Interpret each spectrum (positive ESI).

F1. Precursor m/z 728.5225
high (over 30%) at m/z 599.5038 [C39H67O4+].
mid (10 to 30%) at m/z 81.0700 [C6H9+] 95.0856 [C7H11+] 109.1012 [C8H13+].
low (up to 10%) at m/z 79.0544 [C6H7+] 83.0856 [C6H11+] 91.0543 [C7H7+] 93.0700 [C7H9+] 97.1013 107.0854 [C8H11+] 121.1014 [C9H13+] 123.1166 [C9H15+] 133.1014 [C10H13+] 135.1168 161.1329 [C12H17+] 169.0263 [C4H10O5P+] 171.1377 [C10H19O2+] 263.2360 [C18H31O+].
Identity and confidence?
Likely CCCCCC=CCC=CCCCCCCCC(=O)OCC(COP(=O)(O)OC)OC(=O)CCCCCCCC=CCC=CCCCCC or a close isomer (C40H71O8P, [M+NH4]+). Likely class: Glycerophospholipids. RT 332 s.
Possible structures for C40H71O8P [M+NH4]+ (probability): CCCCCC=CCC=CCCCCCCCC(=O)OCC(COP(=O)(O)OC)OC(=O)CCCCCCCC=CCC=CCCCCC 0.74; CCC=CCC=CCC=CCCCCCCCCCC(=O)OC(COC(=O)CCCCCCCC=CCCCCCC)COP(=O)(O)OC 0.03; something else 0.23

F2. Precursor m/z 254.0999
high (over 30%) at m/z 87.0442 [C4H7O2+] 172.0969 [C8H14NO3+ (loss of C2H3NaO2)].
mid (10 to 30%) at m/z 186.1125 [C9H16NO3+ (loss of CHNaO2)] 254.0996 [C10H17NNaO5+ precursor].
low (up to 10%) at m/z 86.0599 101.0598 [C5H9O2+] 111.0440 158.0813 163.1112 181.1221 194.0787 [C8H13NNaO3+ (loss of C2H4O2)] 213.1486.
Which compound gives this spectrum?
Tentatively 2-[acetyl(2-acetyloxyethyl)amino]ethyl acetate, CC(=O)OCCN(CCOC(C)=O)C(C)=O (C10H17NO5, [M+Na]+). Likely class: Carboxylic acids and derivatives. RT 296 s.
Possible structures for C10H17NO5 [M+Na]+ (probability): 2-[acetyl(2-acetyloxyethyl)amino]ethyl acetate, CC(=O)OCCN(CCOC(C)=O)C(C)=O 0.65; something else 0.35

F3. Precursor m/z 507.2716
high (over 30%) at m/z 335.2578 [C21H35O3+].
mid (10 to 30%) at m/z 81.0700 [C6H9+] 93.0701 [C7H9+] 95.0856 [C7H11+].
low (up to 10%) at m/z 79.0544 [C6H7+] 81.0658 83.0856 91.0543 98.9839 [H4O4P+] 105.0697 107.0857 [C8H11+] 109.1011 [C8H13+] 119.0851 121.1009 [C9H13+] 123.1165 131.0857 133.1006 135.1168 [C10H15+].
Annotation?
A weak lead: LPG 18:3, C24H43O9P, [M+H]+. RT 295 s.

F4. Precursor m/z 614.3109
high (over 30%) at m/z 256.1365 [C13H22NO2S+] 467.2576 [C24H39N2O5S+].
mid (10 to 30%) at m/z 296.1676 [C16H26NO2S+] 358.1561 [C16H26N2O5S+•] 539.2775 [C27H43N2O7S+ (loss of C2H5NO2)].
low (up to 10%) at m/z 81.0702 [C6H9+] 93.0700 [C7H9+] 95.0855 [C7H11+] 107.0856 114.0374 168.0839 [C9H14NS+] 224.1108 [C12H18NOS+] 231.0437 270.1028 [C18H12N3+] 275.2007 [C18H27O2+] 364.2313 [C21H34NO2S+] 382.2410 [C21H36NO3S+] 398.1865.
Identity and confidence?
Ion formula probably C29H48N3O9S+. Likely class: Carboxylic acids and derivatives. This scan alone may not settle the call. RT 256 s.

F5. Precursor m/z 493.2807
high (over 30%) at m/z 265.0857 [C17H13O3+] 493.2813 [C28H37N4O4+ precursor].
mid (10 to 30%) at m/z 155.1181 [C8H15N2O+] 229.2022 [C11H25N4O+] 251.0702 [C16H11O3+].
low (up to 10%) at m/z 84.0810 [C5H10N+] 98.0964 [C6H12N+] 100.0758 [C5H10NO+] 112.1120 [C7H14N+] 119.0493 [C8H7O+] 120.0571 [C8H8O+•] 212.1762 [C11H22N3O+] 214.1923 [C11H24N3O+] 322.1447 [C20H20NO3+] 419.1967 [C25H27N2O4+ (loss of C3H10N2)] 450.2413 464.2545 [C27H34N3O4+ (loss of CH3N)] 476.2559 [C28H34N3O4+ (loss of NH3)].
Which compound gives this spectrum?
Tentatively O=C1C2c3cc(ccc3OC2c2ccc(O)cc2)C2CC(O)=NCCCN1CCCCNCCCN2 or a related isomer (C28H36N4O4, [M+H]+). Likely class: 2-arylbenzofuran flavonoids. RT 258 s.
Possible structures for C28H36N4O4 [M+H]+ (probability): O=C1C2c3cc(ccc3OC2c2ccc(O)cc2)C2CC(O)=NCCCN1CCCCNCCCN2 0.35; O=C1CC2NCCCNCCCCN(CCCN1)C(=O)C=Cc1ccc(O)c(c1)Oc1ccc2cc1 0.12; O=C1CC2NCCCNCCCCN(CCCN1)C(=O)C1c3c(cccc32)OC1c1ccc(O)cc1 0.11; O=C1CC2NCCCCNCCCN(CCCN1)C(=O)C1c3cc2ccc3OC1c1ccc(O)cc1 0.06; something else 0.36

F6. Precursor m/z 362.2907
high (over 30%) at m/z 81.0702 [C6H9+] 109.1012 [C8H13+] 155.1068 [C9H15O2+] 155.1432 [C10H19O+] 173.1173 [C9H17O3+] 277.2151 [C18H29O2+ (loss of CH11NO3)].
mid (10 to 30%) at m/z 93.0697 [C7H9+] 95.0856 [C7H11+] 97.1011 [C7H13+] 107.0855 [C8H11+] 123.1169 [C9H15+] 125.0961 [C8H13O+] 187.1330 [C10H19O3+] 189.1122 [C9H17O4+] 195.1380 [C12H19O2+] 203.1273 [C10H19O4+] 309.2426 [C19H33O3+ (loss of 2 H2O + NH3)].
low (up to 10%) at m/z 135.1168 [C10H15+].
Which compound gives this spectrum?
A weak lead: FA 19:1;O3, C19H36O5, [M+NH4]+. RT 265 s.

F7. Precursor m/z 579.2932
high (over 30%) at m/z 81.0701 [C6H9+] 95.0855 [C7H11+] 98.9843 [H4O4P+] 155.0105 [C3H8O5P+] 337.2738 [C21H37O3+].
mid (10 to 30%) at m/z 93.0699 [C7H9+] 109.1013 [C8H13+] 245.2261 [C18H29+] 263.2362 [C18H31O+].
low (up to 10%) at m/z 83.0857 [C6H11+] 107.0855 121.1012 [C9H13+] 123.1166 [C9H15+] 133.1010 135.1173 [C10H15+] 147.1171 161.1329 317.0623 [C9H18O10P+].
What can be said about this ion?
Ion formula probably C27H48O11P+. Likely class: Glycerophospholipids. RT 294 s.

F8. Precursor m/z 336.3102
high (over 30%) at m/z 89.0598 151.0966 [C6H15O4+].
mid (10 to 30%) at m/z 85.1013 [C6H13+] 133.0860 319.2837 [C18H39O4+ (loss of NH3)].
low (up to 10%) at m/z 81.0701 83.0857 95.0855 97.1014 99.1169 107.0703 [C4H11O3+] 109.1009 111.1170 113.1325 169.1954 257.2471.
Which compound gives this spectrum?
Likely Triethylene Glycol Monododecyl Ether, CCCCCCCCCCCCOCCOCCOCCO or a close isomer (C18H38O4, [M+NH4]+). Likely class: Organooxygen compounds. RT 330 s.
Possible structures for C18H38O4 [M+NH4]+ (probability): Triethylene Glycol Monododecyl Ether, CCCCCCCCCCCCOCCOCCOCCO 0.72; 2-[2-[2-(10-methylundecoxy)ethoxy]ethoxy]ethanol, CC(C)CCCCCCCCCOCCOCCOCCO 0.06; 2-[2-[2-(3-methylundecoxy)ethoxy]ethoxy]ethanol, CCCCCCCCC(C)CCOCCOCCOCCO 0.05; 2-[2-[2-(9-methylundecoxy)ethoxy]ethoxy]ethanol, CCC(C)CCCCCCCCOCCOCCOCCO 0.04; 2-[2-[2-(5-methylundecoxy)ethoxy]ethoxy]ethanol, CCCCCCC(C)CCCCOCCOCCOCCO 0.03; something else 0.10

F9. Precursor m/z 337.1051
high (over 30%) at m/z 81.0701 [C6H9+] 337.1049 [C18H18NaO5+ precursor].
mid (10 to 30%) at m/z 83.0855 [C6H11+] 93.0699 [C7H9+] 95.0856 [C7H11+] 97.1012 [C7H13+] 107.0855 [C8H11+] 109.1012 [C8H13+] 125.0961 [C8H13O+] 319.2268 320.2963.
low (up to 10%) at m/z 79.0545 [C6H7+] 121.1013 [C9H13+] 123.1167 135.1170 [C10H15+] 165.1272 189.1126 263.2368.
What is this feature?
Likely formula C18H18O5 ([M+Na]+, ion C18H18NaO5+). This scan alone may not settle the call. RT 300 s.

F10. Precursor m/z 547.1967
high (over 30%) at m/z 147.0441 [C9H7O2+] 383.1491 [C22H23O6+].
mid (10 to 30%) at m/z 119.0492 [C8H7O+].
low (up to 10%) at m/z 91.0545 [C7H7+] 107.0489 [C7H7O+] 167.0707 [C9H11O3+] 229.0858 [C14H13O3+] 231.1016 [C14H15O3+] 263.1066 291.1012 [C19H15O3+] 307.0960 308.1033 319.0982 323.1279 336.0995 351.1232 [C21H19O5+] 353.1032 368.1250.
What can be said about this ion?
Likely formula C31H30O9 ([M+H]+, ion C31H31O9+). RT 264 s.

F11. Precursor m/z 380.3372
high (over 30%) at m/z 89.0598 133.0860 195.1228 [C8H19O5+] 363.3110 [C20H43O5+ (loss of NH3)].
mid (10 to 30%) at m/z 85.1013 [C6H13+] 177.1125.
low (up to 10%) at m/z 87.0442 97.1011 99.1165 107.0702 [C4H11O3+] 111.1168 113.1323 151.0965 [C6H15O4+] 257.2467 348.2613.
Annotation?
Likely 3,6,9,12-Tetraoxatetracosan-1-ol, CCCCCCCCCCCCOCCOCCOCCOCCO or a close isomer (C20H42O5, [M+NH4]+). RT 330 s.
Possible structures for C20H42O5 [M+NH4]+ (probability): 3,6,9,12-Tetraoxatetracosan-1-ol, CCCCCCCCCCCCOCCOCCOCCOCCO 0.83; 2-[2-[2-[2-(3-methylundecoxy)ethoxy]ethoxy]ethoxy]ethanol, CCCCCCCCC(C)CCOCCOCCOCCOCCO 0.06; something else 0.11

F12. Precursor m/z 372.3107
high (over 30%) at m/z 95.0856 [C7H11+] 109.1012 [C8H13+] 116.1070 [C6H14NO+] 119.0855 [C9H11+] 133.1012 [C10H13+] 137.0961 [C9H13O+] 169.1223 [C10H17O2+] 179.1066 [C11H15O2+] 201.1485 [C11H21O3+] 282.2786 [C18H36NO+ (loss of C3H6O3)] 300.2891 [C18H38NO2+ (loss of C3H4O2)].
mid (10 to 30%) at m/z 81.0700 [C6H9+] 83.0857 [C6H11+] 91.0543 [C7H7+] 93.0699 [C7H9+] 151.1117 [C10H15O+] 161.0963 [C11H13O+] 291.1959.
Which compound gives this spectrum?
Ion formula probably C21H42NO4+. RT 318 s.

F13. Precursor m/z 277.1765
high (over 30%) at m/z 87.0442 [C4H7O2+] 172.0970 [C8H14NO3+].
mid (10 to 30%) at m/z 277.1780 [C12H25N2O5+ precursor].
low (up to 10%) at m/z 158.0813 [C7H12NO3+].
What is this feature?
Ion formula probably C12H25N2O5+. RT 272 s.

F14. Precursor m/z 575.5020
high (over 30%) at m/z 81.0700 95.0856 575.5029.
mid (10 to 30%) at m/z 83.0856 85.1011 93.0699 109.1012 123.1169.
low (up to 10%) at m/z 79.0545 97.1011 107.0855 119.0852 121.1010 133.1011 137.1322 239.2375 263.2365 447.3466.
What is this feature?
Formula candidates: C37H67O4+ 0.68. Under C37H67O4+: peaks explained: 447.3466 C28H47O4+, 263.2365 C18H31O+, 239.2375 C16H31O+, 137.1322 C10H17+, 133.1011 C10H13+, 123.1169 C9H15+, 121.1010 C9H13+, 119.0852 C9H11+, 109.1012 C8H13+, 107.0855 C8H11+, 97.1011 C7H13+, 95.0856 C7H11+, 93.0699 C7H9+, 85.1011 C6H13+, 83.0856 C6H11+, 81.0700 C6H9+, 79.0545 C6H7+. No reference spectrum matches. RT 327 s.

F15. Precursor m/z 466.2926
high (over 30%) at m/z 337.2735 [C21H37O3+].
mid (10 to 30%) at m/z 81.0700 [C6H9+] 95.0855 [C7H11+] 112.9998 [CH6O4P+] 169.0260 [C4H10O5P+].
low (up to 10%) at m/z 79.0544 83.0856 [C6H11+] 93.0699 [C7H9+] 97.1012 [C7H13+] 107.0855 109.1012 [C8H13+] 119.0855 121.1011 123.1168 [C9H15+] 133.1011 147.1168 187.0365 263.2368 [C18H31O+].
What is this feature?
Tentatively CCCCCC=CCC=CCCCCCCCC(=O)OCC(O)COP(=O)(O)OC or a related isomer (C22H41O7P, [M+NH4]+). RT 317 s.
Possible structures for C22H41O7P [M+NH4]+ (probability): CCCCCC=CCC=CCCCCCCCC(=O)OCC(O)COP(=O)(O)OC 0.52; CCCCCC=CCC=CCCCCCCCC(=O)OC(CO)COP(=O)(O)OC (in silico) 0.04; something else 0.44

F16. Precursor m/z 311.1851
high (over 30%) at m/z 209.1174 [C12H17O3+] 237.1122 [C13H17O4+ (loss of C4H10O)].
mid (10 to 30%) at m/z 255.1226 [C13H19O5+ (loss of C4H8)] 293.2103.
low (up to 10%) at m/z 81.0701 83.0492 [C5H7O+] 95.0489 [C6H7O+] 95.0858 111.0438 153.0547 [C8H9O3+] 163.1116 181.0496 181.1224 191.1068 237.1494 [C14H21O3+ (loss of C3H6O2)] 275.2000 293.1741 [C17H25O4+ (loss of H2O)] 311.1831 [C17H27O5+ precursor].
Annotation?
Likely formula C17H26O5 ([M+H]+, ion C17H27O5+). RT 273 s.

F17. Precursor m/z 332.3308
high (over 30%) at m/z 91.0542 [C7H7+] 332.3310 [C23H42N+ precursor].
mid (10 to 30%) at m/z 240.2686 [C16H34N+ (loss of C7H8)].
What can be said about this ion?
[M]+ of C23H42N: Benzyl-dimethyl-tetradecylammonium, CCCCCCCCCCCCCC[N+](C)(C)Cc1ccccc1, or an isomer much like it. Likely class: Benzene and substituted derivatives. RT 321 s.
Possible structures for C23H42N [M]+ (probability): Benzyl-dimethyl-tetradecylammonium, CCCCCCCCCCCCCC[N+](C)(C)Cc1ccccc1 0.97; something else 0.03

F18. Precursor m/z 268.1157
high (over 30%) at m/z 87.0442 [C4H7O2+] 101.0597 [C5H9O2+] 172.0969 [C8H14NO3+ (loss of C3H5NaO2)] 186.1125 [C9H16NO3+ (loss of C2H3NaO2)] 268.1146 [C11H19NNaO5+ precursor].
low (up to 10%) at m/z 89.9568 200.1274 [C10H18NO3+ (loss of CHNaO2)].
What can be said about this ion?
Ion formula probably C11H19NNaO5+. This ion alone may not settle the call. RT 277 s.

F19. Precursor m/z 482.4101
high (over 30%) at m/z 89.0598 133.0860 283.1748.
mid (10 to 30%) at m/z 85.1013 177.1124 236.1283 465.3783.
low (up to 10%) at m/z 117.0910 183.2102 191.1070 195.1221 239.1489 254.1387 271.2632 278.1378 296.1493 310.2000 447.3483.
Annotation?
Small ions: 133.0860 C6H13O3+, 89.0598 C4H9O2+, 85.1013 C6H13+. Commonly read as 133.0860 (polyethylene glycol unit), 89.0598 (polyethylene glycol unit), though other structures fit. Formula: undetermined. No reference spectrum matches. RT 332 s.

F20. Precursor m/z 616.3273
high (over 30%) at m/z 170.0999 [C9H16NS+] 272.1187 [C18H14N3+] 469.2733 [C24H41N2O5S+].
mid (10 to 30%) at m/z 277.2159 [C18H29O2+] 366.2462 [C21H36NO2S+] 541.2939 [C27H45N2O7S+ (loss of C2H5NO2)].
low (up to 10%) at m/z 81.0700 [C6H9+] 95.0856 [C7H11+] 111.0804 147.1168 165.1277 [C11H17O+] 173.1323 216.0569 231.0435 273.1265 335.2032 340.2301 384.2562 [C21H38NO3S+].
Identity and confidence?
Ion formula probably C29H50N3O9S+. This scan alone may not settle the call. RT 266 s.

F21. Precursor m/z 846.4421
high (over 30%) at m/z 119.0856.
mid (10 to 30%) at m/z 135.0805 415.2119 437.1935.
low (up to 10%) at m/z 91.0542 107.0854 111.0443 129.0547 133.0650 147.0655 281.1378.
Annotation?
Small ions: 135.0805 C9H11O+, 119.0856 C9H11+, 107.0854 C8H11+. Formula: undetermined. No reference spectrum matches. RT 291 s.

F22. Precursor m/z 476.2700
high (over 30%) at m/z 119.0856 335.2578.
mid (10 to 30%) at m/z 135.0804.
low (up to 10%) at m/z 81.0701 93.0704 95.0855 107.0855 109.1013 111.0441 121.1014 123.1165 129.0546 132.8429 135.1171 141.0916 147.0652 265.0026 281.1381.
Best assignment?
Small ions: 135.0804 C9H11O+, 119.0856 C9H11+, 109.1013 C8H13+, 107.0855 C8H11+, 95.0855 C7H11+, 81.0701 C6H9+. Formula: undetermined. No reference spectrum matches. RT 291 s.

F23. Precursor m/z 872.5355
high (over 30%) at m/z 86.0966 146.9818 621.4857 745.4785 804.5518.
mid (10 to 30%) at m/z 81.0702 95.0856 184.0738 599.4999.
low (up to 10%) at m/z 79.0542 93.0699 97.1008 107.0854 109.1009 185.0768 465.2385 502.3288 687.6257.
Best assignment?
Small ions: 95.0856 C7H11+, 86.0966 C5H12N+, 81.0702 C6H9+. Formula: undetermined. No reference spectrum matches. RT 326 s.

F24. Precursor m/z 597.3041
high (over 30%) at m/z 337.2736 [C21H37O3+].
mid (10 to 30%) at m/z 81.0701 [C6H9+] 95.0856 [C7H11+].
low (up to 10%) at m/z 79.0544 83.0857 [C6H11+] 91.0543 93.0699 [C7H9+] 97.1013 [C7H13+] 98.9841 107.0855 109.1013 [C8H13+] 119.0857 121.1013 123.1170 133.1012 147.1167 161.1326 263.2368.
What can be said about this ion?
A weak lead: LPI 18:2, C27H49O12P, [M+H]+. RT 294 s.

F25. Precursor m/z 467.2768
high (over 30%) at m/z 155.0104 [C3H8O5P+] 313.2730 [C19H37O3+].
mid (10 to 30%) at m/z 95.0856 [C7H11+] 98.9842 [H4O4P+] 449.2657 [C22H42O7P+ (loss of H2O)].
low (up to 10%) at m/z 81.0702 [C6H9+] 83.0857 [C6H11+] 85.1012 [C6H13+] 97.1010 109.1011 [C8H13+] 123.1167 136.9996 137.1321 211.0370 229.0472 239.2367 [C16H31O+] 257.2471 447.3460.
Annotation?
Ion formula probably C22H44O8P+. RT 310 s.

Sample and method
Sample origin: Zea mays
Acquired on: Q-Exactive
Preparation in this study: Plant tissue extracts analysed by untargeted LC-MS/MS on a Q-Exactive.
Treatment: uninoculated control
Material: sprout
Time: time point T4
Dataset: Corn Time Laps II
Tags: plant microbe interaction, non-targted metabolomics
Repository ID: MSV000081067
